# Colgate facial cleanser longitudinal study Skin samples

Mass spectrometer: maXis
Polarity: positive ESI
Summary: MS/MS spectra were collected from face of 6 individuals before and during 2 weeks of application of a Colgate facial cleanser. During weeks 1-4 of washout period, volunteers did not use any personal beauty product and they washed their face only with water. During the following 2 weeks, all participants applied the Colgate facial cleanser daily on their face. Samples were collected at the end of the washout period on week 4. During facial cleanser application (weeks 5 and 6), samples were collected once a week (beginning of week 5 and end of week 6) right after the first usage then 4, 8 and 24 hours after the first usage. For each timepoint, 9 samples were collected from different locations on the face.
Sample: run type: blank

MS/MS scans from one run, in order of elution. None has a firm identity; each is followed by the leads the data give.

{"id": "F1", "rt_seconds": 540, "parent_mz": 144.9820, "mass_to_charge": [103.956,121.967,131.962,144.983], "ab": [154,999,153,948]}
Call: Best ion formula, uncertain: C5H2N2NaS+. A better scan would help confirm this. Some main peaks are unassigned, so the spectrum may be mixed.

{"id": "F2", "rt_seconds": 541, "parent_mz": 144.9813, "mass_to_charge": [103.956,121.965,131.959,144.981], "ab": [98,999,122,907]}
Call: Likely inorganic or metal-containing ion.

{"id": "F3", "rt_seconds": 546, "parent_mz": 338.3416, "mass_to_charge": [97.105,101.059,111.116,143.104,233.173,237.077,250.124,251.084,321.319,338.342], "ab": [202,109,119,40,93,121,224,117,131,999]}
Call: Best ion formula, uncertain: C22H44NO+.

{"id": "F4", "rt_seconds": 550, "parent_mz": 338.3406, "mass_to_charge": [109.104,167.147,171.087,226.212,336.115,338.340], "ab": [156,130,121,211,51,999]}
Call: Best ion formula, uncertain: C22H44NO+.

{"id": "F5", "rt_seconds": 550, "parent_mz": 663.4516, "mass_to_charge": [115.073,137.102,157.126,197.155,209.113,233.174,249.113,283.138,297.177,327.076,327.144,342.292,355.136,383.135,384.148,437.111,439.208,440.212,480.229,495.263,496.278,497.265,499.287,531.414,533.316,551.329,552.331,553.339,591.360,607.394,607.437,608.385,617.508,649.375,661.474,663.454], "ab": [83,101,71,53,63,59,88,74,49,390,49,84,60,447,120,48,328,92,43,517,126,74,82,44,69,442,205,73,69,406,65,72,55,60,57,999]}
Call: Tentatively Tris(2,4-di-tert-butylphenyl)phosphate, CC(C)(C)c1ccc(OP(=O)(Oc2ccc(C(C)(C)C)cc2C(C)(C)C)Oc2ccc(C(C)(C)C)cc2C(C)(C)C)c(C(C)(C)C)c1 (C42H63O4P, [M+H]+).
Chance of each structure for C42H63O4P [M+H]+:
- Tris(2,4-di-tert-butylphenyl)phosphate, CC(C)(C)c1ccc(OP(=O)(Oc2ccc(C(C)(C)C)cc2C(C)(C)C)Oc2ccc(C(C)(C)C)cc2C(C)(C)C)c(C(C)(C)C)c1: 0.60
- tris(2,6-ditert-butylphenyl) phosphate, CC(C)(C)c1cccc(C(C)(C)C)c1OP(=O)(Oc1c(C(C)(C)C)cccc1C(C)(C)C)Oc1c(C(C)(C)C)cccc1C(C)(C)C: 0.05
- not listed: 0.35
Peak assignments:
- 327.076 C18H16O4P+
- 495.263 C30H40O4P+ loss of C12H24
- 533.316 C34H46O3P+ loss of C8H18O
- 551.329 C34H48O4P+ loss of C8H16
- 591.360 C37H52O4P+ loss of C5H12
- 607.394 C38H56O4P+ loss of C4H8
- 663.454 precursor

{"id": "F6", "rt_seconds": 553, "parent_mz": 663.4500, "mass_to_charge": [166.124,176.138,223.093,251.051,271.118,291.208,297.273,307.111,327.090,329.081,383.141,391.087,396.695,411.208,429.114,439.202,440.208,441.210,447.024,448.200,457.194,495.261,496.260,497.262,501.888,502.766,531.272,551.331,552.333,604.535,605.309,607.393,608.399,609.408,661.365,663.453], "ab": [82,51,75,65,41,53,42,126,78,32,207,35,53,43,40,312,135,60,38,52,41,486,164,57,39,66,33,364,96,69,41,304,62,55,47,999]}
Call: [M+H]+ of C42H63O4P, probably Tris(2,4-di-tert-butylphenyl)phosphate, CC(C)(C)c1ccc(OP(=O)(Oc2ccc(C(C)(C)C)cc2C(C)(C)C)Oc2ccc(C(C)(C)C)cc2C(C)(C)C)c(C(C)(C)C)c1.
Chance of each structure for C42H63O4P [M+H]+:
- Tris(2,4-di-tert-butylphenyl)phosphate, CC(C)(C)c1ccc(OP(=O)(Oc2ccc(C(C)(C)C)cc2C(C)(C)C)Oc2ccc(C(C)(C)C)cc2C(C)(C)C)c(C(C)(C)C)c1: 0.79
- not listed: 0.21
Peak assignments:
- 383.141 C22H24O4P+
- 411.208 C25H32O3P+
- 439.202 C26H32O4P+
- 495.261 C30H40O4P+ loss of C12H24
- 551.331 C34H48O4P+ loss of C8H16
- 607.393 C38H56O4P+ loss of C4H8
- 609.408 C38H58O4P+ loss of C4H6
- 663.453 precursor

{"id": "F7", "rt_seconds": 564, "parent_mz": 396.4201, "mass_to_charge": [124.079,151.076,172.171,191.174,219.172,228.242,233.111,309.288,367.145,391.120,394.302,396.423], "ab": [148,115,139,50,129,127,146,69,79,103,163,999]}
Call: Best ion formula, uncertain: C26H54NO+. A better scan would help confirm this.

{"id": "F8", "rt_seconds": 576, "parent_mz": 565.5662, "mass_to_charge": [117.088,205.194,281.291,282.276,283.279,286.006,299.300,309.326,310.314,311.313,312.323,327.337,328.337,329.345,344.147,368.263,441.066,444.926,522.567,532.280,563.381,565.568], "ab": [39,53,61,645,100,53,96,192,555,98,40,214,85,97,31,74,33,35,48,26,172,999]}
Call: Ion formula C36H73N2O2+; adduct and structure open. A better scan would help confirm this. Some main peaks are unassigned, so the spectrum may be mixed.

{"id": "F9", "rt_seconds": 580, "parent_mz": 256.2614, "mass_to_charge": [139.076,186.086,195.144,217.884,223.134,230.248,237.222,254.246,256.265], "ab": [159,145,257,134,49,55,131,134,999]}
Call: Ion formula C16H34NO+; adduct and structure open. A better scan would help confirm this.

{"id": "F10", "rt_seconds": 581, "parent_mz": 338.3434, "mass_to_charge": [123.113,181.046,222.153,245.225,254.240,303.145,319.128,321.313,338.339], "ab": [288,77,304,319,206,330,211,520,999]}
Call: Ion formula C22H44NO+; adduct and structure open. A better scan would help confirm this.

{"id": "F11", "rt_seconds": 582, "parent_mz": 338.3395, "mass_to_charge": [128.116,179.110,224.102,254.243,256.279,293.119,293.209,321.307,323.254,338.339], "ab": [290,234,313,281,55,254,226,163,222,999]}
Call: Ion formula C22H44NO+; adduct and structure open. A better scan would help confirm this. Some main peaks are unassigned, so the spectrum may be mixed.

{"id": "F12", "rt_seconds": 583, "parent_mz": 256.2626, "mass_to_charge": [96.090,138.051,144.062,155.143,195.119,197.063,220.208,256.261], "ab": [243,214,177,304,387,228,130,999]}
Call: Best ion formula, uncertain: C16H34NO+.

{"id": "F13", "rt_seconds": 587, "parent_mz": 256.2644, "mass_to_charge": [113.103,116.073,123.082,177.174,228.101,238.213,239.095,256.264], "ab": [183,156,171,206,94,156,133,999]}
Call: Best ion formula, uncertain: C16H34NO+. A better scan would help confirm this.

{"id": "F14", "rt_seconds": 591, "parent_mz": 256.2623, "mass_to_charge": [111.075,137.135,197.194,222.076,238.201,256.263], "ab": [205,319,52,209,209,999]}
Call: Best ion formula, uncertain: C16H34NO+. A better scan would help confirm this.

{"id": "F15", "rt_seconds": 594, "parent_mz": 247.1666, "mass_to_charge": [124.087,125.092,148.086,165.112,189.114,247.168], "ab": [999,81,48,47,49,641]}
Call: Best ion formula, uncertain: C12H19N6+.
Peak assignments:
- 124.087 C6H10N3+ loss of C6H9N3
- 148.086 C8H10N3+ loss of C4H9N3
- 165.112 C8H13N4+ loss of C4H6N2
- 189.114 C10H13N4+ loss of C2H6N2
- 247.168 precursor

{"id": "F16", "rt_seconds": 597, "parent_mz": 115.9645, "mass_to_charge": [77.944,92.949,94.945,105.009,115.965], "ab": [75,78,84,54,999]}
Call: Likely inorganic or metal-containing ion.
